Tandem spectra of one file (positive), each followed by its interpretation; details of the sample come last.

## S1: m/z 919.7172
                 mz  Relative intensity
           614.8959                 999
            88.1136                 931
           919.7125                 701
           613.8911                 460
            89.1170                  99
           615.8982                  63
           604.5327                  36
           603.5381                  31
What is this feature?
Best ion formula, uncertain: C57H100KO6+. Another ion of the same compound would help confirm this. Eluted at 618 s.

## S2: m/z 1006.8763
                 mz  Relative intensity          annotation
          1006.8789                 999 C65H116NO6+ precursor
           100.1121                  49           C6H14N+
           602.5298                  27
           102.1281                  19           C6H16N+
           653.5348                   8
Annotation?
Best ion formula, uncertain: C65H116NO6+. Eluted at 619 s.

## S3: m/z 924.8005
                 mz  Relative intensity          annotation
           924.7994                 999 C57H107NNaO6+ precursor
           603.5348                 422
           907.7731                 121 C57H104NaO6+ loss of NH3
           625.5183                 107       C39H70NaO4+
           623.5026                 101       C39H68NaO4+
           577.5195                  92
           627.5336                  89       C39H72NaO4+
           651.5328                  44       C41H72NaO4+
           287.2375                  38
           605.5485                  29       C37H74NaO4+
           341.3058                  27         C21H41O3+
           269.2273                  26           C20H29+
           203.1791                  24
           339.2887                  24       C19H40NaO3+
           337.2730                  17       C19H38NaO3+
           601.5177                  12
           313.2558                  10
           889.7668                  10
           921.8568                   7
Annotation?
Best ion formula, uncertain: C57H107NNaO6+. Another ion of the same compound would help confirm this. Eluted at 623 s.

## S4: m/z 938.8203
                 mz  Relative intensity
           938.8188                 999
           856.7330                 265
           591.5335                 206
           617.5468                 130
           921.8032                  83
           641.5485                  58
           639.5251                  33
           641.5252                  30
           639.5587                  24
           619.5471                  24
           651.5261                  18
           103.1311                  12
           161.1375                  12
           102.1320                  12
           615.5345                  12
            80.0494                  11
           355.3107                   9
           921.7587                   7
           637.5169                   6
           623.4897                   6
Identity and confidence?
Best ion formula, uncertain: C60H108NO6+. A better scan would help confirm this. Eluted at 631 s.

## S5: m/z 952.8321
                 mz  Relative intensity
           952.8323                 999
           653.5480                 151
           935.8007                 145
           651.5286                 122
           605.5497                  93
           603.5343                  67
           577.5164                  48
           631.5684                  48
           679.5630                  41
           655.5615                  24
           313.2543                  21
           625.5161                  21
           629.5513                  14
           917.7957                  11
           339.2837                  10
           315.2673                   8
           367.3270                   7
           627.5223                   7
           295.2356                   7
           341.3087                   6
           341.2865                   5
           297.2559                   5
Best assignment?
Ion formula C61H110NO6+; adduct and structure open. Eluted at 634 s.

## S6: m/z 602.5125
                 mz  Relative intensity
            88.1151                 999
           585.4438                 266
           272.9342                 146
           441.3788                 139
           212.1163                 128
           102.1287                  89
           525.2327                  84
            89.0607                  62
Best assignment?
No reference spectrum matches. Formula: undetermined. Fragments with one fitting formula: 102.1287 C6H16N+, 89.0607 C4H9O2+. Eluted at 660 s.

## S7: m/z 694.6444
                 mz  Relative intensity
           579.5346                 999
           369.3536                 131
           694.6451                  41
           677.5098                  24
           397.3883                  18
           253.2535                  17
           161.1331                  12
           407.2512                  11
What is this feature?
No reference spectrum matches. Formula candidates: C42H84N3O4+ (80% of fragment height). Eluted at 663 s.

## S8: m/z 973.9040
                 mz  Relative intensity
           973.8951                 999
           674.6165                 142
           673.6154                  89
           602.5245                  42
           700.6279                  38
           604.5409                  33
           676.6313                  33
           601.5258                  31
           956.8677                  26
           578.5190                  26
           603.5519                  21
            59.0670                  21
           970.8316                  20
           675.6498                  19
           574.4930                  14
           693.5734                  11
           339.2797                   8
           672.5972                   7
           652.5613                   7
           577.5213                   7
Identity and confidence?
Best ion formula, uncertain: C62H118NO6+. What was isolated is the M+1 isotope of that ion. Eluted at 664 s.

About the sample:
Study design: Study of how chronic exercise training and an acute exercise session affect metabolic risk factors and adipose tissue in overweight adults. Adipose tissue was sampled before and one hour after a 1 h exercise session. Pooled plasma, lipid standards and experiment pools serve as controls.
Sample: run type: pooled QC; method: QTOF positive mode
Project: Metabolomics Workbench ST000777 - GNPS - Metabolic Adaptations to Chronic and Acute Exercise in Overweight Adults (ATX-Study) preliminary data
Tags: Metabolomics Workbench, ST000777, MS analysis
